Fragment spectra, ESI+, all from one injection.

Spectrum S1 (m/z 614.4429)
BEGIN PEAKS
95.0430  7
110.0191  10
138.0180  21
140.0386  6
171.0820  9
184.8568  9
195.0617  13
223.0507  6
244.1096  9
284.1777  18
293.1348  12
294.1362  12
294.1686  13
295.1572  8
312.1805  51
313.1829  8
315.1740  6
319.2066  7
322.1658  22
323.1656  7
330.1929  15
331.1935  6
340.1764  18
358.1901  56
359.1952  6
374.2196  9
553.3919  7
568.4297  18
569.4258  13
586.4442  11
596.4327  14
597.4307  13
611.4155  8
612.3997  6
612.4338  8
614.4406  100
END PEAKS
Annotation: Neutral losses: H2O to 596.4327, CO to 586.4442. No formula scored well. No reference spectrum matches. Elutes at 6.5 min.

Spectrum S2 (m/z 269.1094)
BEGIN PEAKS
91.0072  6
108.0018  8
120.0410  8
122.0210  9
123.0055  7
132.0443  6 (C8H6NO+)
133.0379  6
134.0225  6
136.0390  10
147.0553  6 (C8H7N2O+)
160.0426  15 (C9H5FN2+•)
178.0944  6
187.0661  7 (C11H8FN2+)
190.0574  16
195.0606  6 (C14H8F+)
197.0794  6
200.0765  6
201.0457  6 (C11H6FN2O+)
208.0507  7
210.0642  7
212.0471  7
212.0825  7
223.0661  8 (C14H8FN2+)
224.0824  10
225.0813  6 (C14H10FN2+)
226.0640  13
227.0695  6
228.0780  7
239.0613  8 (C14H8FN2O+)
242.0594  7
252.0797  12
253.0786  31 (C15H10FN2O+)
254.0843  100 (C15H11FN2O+•)
255.0719  17
267.0969  27
269.1098  96 (precursor)
END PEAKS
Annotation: C16H14FN2O+; most likely C16H13FN2O as [M+H]+. No structure assigned. Estimated probability 0.70. Elutes at 2.8 min.

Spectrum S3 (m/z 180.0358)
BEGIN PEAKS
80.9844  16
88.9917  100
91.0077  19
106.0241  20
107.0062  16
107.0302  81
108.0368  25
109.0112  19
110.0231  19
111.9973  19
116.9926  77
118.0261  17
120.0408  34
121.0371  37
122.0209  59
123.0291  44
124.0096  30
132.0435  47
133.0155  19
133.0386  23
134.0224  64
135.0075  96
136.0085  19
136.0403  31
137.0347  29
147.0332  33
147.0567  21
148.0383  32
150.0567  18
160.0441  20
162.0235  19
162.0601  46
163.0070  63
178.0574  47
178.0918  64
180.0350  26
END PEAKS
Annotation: Neutral losses: H2O to 162.0235. Low-mass fragments fit 110.0231 C5H4NO2+. No formula scored well. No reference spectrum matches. Elutes at 0.9 min.

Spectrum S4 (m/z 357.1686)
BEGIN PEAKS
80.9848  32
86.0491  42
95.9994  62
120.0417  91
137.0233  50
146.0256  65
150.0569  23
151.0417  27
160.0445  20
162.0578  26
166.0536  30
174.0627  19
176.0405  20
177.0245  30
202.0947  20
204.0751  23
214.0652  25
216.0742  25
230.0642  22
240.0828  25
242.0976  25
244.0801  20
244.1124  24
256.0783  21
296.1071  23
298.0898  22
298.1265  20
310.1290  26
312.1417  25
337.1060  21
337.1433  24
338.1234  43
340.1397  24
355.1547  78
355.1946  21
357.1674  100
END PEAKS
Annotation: Neutral losses: NH3 to 340.1397. No formula scored well. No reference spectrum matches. Elutes at 3.4 min.

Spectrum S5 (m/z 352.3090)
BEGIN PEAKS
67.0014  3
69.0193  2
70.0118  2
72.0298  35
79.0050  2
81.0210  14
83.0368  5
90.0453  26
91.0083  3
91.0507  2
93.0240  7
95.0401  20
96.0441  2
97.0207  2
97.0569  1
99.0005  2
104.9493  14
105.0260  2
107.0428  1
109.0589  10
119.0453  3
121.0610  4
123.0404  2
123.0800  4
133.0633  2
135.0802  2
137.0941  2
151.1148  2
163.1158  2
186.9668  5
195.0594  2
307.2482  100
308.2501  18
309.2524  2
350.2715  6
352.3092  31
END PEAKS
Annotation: Neutral losses: C2H7N to 307.2482. No formula scored well. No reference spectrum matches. Elutes at 5.8 min.

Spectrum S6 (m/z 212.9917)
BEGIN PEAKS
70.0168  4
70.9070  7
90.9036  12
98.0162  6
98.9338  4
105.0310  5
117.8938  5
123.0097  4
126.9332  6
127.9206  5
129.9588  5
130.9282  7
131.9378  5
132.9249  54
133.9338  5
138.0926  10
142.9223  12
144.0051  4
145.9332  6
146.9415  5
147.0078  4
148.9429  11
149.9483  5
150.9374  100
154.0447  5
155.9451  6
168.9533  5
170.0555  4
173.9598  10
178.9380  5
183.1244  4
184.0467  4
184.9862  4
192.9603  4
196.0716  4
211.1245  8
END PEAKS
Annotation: Likely inorganic or metal-containing ion. A better scan would help confirm this. Estimated probability 0.70. Elutes at 10.0 min.

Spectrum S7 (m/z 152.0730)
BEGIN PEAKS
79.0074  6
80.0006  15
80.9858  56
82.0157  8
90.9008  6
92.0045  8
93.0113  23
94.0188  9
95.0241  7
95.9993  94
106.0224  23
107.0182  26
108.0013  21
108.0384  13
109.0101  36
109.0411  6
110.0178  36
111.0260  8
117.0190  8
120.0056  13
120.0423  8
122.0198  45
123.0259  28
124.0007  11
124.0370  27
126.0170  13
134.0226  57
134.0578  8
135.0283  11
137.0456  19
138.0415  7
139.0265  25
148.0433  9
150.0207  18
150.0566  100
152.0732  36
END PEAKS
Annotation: No formula scored well. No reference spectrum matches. Elutes at 0.7 min.

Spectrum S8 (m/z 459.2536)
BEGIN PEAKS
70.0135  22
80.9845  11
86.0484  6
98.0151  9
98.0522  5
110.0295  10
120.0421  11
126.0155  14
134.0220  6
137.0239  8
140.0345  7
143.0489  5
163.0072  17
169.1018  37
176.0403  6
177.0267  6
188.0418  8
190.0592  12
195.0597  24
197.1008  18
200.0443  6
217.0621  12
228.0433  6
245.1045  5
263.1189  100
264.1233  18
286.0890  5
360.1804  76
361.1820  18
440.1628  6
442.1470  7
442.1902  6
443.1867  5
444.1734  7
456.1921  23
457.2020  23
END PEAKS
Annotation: Low-mass fragments fit 169.1018 C13H13+, 140.0345 C6H6NO3+. No formula scored well. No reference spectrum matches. Elutes at 2.9 min.

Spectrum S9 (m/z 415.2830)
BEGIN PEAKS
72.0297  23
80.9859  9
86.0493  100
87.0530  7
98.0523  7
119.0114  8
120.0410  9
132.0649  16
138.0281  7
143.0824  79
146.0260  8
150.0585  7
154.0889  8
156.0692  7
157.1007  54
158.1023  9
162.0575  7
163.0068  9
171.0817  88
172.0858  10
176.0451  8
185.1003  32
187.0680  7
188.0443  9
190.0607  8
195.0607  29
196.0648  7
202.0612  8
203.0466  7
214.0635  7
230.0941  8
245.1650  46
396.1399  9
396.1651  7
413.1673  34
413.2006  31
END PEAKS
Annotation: Low-mass fragments fit 157.1007 C12H13+, 132.0649 C5H10NO3+. No formula scored well. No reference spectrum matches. Elutes at 3.1 min.

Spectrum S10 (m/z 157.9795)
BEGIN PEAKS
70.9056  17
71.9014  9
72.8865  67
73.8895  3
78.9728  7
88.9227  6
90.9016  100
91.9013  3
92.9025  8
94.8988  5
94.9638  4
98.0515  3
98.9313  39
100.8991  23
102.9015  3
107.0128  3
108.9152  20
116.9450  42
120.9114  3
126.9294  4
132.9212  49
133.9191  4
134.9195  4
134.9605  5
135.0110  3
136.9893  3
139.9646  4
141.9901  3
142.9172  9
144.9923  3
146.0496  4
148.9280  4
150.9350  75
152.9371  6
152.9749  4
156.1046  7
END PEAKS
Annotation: Likely inorganic or metal-containing ion. Estimated probability 0.80. Elutes at 10.0 min.

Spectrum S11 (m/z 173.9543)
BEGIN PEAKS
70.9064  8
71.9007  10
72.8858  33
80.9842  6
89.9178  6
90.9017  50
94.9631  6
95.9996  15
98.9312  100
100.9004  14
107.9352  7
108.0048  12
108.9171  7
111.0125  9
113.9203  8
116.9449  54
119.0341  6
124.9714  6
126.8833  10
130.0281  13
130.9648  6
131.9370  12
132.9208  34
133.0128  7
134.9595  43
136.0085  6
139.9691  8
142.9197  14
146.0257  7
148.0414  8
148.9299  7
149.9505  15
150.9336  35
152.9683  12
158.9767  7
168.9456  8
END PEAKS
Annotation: Likely inorganic or metal-containing ion. Estimated probability 0.80. Elutes at 9.8 min.

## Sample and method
Organism or sample type: Pseudomonas fluorescens
Instrument: impact HD
Extract: 50% methanol in water
Material: ground coffee culture extract
Time: day 2
Dataset: Paenibacillus and Pseudomonas | coffee culture | MS POS
